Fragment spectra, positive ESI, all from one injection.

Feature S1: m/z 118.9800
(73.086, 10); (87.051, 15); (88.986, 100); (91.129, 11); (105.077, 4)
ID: Likely inorganic or metal-containing ion. Observed at 639 s.

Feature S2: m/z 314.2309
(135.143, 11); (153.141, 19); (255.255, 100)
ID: Tentative composition C17H32NO4+. This scan alone may not settle the call. Some main peaks are unassigned, so the spectrum may be mixed. Observed at 642 s.

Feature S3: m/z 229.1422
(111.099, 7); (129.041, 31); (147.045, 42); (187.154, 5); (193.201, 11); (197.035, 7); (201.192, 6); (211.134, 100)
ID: Likely formula C12H20O4 ([M+H]+, ion C12H21O4+). This scan alone may not settle the call. Observed at 645 s.

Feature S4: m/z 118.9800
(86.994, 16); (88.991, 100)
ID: Likely inorganic or metal-containing ion. This scan alone may not settle the call. Observed at 642 s.

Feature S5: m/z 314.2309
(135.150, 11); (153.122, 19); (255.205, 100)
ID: Tentative composition C17H32NO4+. This scan alone may not settle the call. Some main peaks are unassigned, so the spectrum may be mixed. Observed at 641 s.

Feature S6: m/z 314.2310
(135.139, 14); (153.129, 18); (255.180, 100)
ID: Tentative composition C17H32NO4+. This scan alone may not settle the call. Some main peaks are unassigned, so the spectrum may be mixed. Observed at 639 s.

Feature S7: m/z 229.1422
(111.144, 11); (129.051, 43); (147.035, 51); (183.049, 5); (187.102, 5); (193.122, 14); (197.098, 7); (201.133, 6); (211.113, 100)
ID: Losses from the precursor: 2 H2O to 193.122. The ion is C12H21O4+. This scan alone may not settle the call. Some main peaks are unassigned, so the spectrum may be mixed. Observed at 644 s.

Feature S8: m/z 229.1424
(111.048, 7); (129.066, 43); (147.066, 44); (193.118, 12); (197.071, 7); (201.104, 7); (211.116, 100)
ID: Tentative composition C12H21O4+. This scan alone may not settle the call. Some main peaks are unassigned, so the spectrum may be mixed. Observed at 640 s.

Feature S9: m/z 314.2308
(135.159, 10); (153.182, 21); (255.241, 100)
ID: Tentative composition C17H32NO4+. This scan alone may not settle the call. Some main peaks are unassigned, so the spectrum may be mixed. Observed at 644 s.

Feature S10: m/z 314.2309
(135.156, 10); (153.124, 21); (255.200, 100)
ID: Tentative composition C17H32NO4+. This scan alone may not settle the call. Some main peaks are unassigned, so the spectrum may be mixed. Observed at 643 s.

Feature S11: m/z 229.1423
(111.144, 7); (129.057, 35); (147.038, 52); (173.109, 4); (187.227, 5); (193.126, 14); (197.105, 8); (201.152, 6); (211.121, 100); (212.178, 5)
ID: Tentative composition C12H21O4+. This scan alone may not settle the call. Some main peaks are unassigned, so the spectrum may be mixed. Observed at 638 s.

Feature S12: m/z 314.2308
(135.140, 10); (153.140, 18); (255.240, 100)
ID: Tentative composition C17H32NO4+. This scan alone may not settle the call. Some main peaks are unassigned, so the spectrum may be mixed. Observed at 642 s.

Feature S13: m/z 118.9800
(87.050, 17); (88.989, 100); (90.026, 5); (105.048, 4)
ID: Likely inorganic or metal-containing ion. This scan alone may not settle the call. Observed at 643 s.

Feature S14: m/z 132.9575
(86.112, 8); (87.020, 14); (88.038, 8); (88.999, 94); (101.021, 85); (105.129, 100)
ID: Likely inorganic or metal-containing ion. This scan alone may not settle the call. Observed at 640 s.

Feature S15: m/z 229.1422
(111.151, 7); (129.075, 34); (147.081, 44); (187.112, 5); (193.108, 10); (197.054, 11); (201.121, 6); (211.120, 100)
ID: Tentative composition C12H21O4+. This scan alone may not settle the call. Some main peaks are unassigned, so the spectrum may be mixed. Observed at 643 s.

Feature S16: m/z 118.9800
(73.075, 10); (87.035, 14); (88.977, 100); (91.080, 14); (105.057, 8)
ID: Likely inorganic or metal-containing ion. This scan alone may not settle the call. Observed at 644 s.

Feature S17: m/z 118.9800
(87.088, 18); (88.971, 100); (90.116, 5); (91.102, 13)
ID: Likely inorganic or metal-containing ion. This scan alone may not settle the call. Observed at 645 s.

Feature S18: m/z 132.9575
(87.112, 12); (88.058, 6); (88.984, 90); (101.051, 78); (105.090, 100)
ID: Likely inorganic or metal-containing ion. This scan alone may not settle the call. Observed at 641 s.

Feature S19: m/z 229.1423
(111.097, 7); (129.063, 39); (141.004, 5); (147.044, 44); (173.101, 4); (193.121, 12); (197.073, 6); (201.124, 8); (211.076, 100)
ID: Losses from the precursor: 2 H2O to 193.121. Tentative composition C12H21O4+. This scan alone may not settle the call. Some main peaks are unassigned, so the spectrum may be mixed. Observed at 641 s.

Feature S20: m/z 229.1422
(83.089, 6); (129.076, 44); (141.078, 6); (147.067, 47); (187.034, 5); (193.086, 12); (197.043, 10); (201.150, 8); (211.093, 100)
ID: Tentative composition C12H21O4+. This scan alone may not settle the call. Some main peaks are unassigned, so the spectrum may be mixed. Observed at 642 s.

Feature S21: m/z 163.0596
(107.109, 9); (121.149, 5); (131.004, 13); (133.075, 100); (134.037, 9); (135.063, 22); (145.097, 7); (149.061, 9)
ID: Tentative composition C6H11O5+. This scan alone may not settle the call. Some main peaks are unassigned, so the spectrum may be mixed. Observed at 639 s.

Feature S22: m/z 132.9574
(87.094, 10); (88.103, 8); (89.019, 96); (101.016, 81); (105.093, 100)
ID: Likely inorganic or metal-containing ion. This scan alone may not settle the call. Observed at 643 s.

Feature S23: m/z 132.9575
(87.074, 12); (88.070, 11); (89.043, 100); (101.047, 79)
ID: Likely inorganic or metal-containing ion. This scan alone may not settle the call. Observed at 639 s.

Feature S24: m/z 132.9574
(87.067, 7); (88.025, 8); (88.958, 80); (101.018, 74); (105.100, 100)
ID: Likely inorganic or metal-containing ion. This scan alone may not settle the call. Observed at 644 s.

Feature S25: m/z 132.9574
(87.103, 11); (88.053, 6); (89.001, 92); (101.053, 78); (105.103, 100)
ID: Likely inorganic or metal-containing ion. This scan alone may not settle the call. Observed at 642 s.

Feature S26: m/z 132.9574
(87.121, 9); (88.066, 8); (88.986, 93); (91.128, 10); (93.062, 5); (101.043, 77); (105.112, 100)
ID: Likely inorganic or metal-containing ion. This scan alone may not settle the call. Observed at 644 s.

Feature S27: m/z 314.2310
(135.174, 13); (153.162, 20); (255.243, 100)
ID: Tentative composition C17H32NO4+. This scan alone may not settle the call. Some main peaks are unassigned, so the spectrum may be mixed. Observed at 640 s.

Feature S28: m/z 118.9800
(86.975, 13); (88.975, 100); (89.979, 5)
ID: Likely inorganic or metal-containing ion. Observed at 641 s.

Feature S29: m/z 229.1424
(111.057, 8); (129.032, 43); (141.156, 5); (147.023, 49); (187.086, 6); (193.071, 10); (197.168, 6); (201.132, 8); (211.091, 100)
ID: Tentative composition C12H21O4+. This scan alone may not settle the call. Some main peaks are unassigned, so the spectrum may be mixed. Observed at 639 s.

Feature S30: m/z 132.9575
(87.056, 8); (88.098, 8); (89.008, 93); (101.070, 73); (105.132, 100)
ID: Likely inorganic or metal-containing ion. This scan alone may not settle the call. Observed at 638 s.

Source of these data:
Species: Homo sapiens
Acquired on: LTQ Orbitrap Velos (Thermo Scientific)
Run details: material: maternal plasma
Study: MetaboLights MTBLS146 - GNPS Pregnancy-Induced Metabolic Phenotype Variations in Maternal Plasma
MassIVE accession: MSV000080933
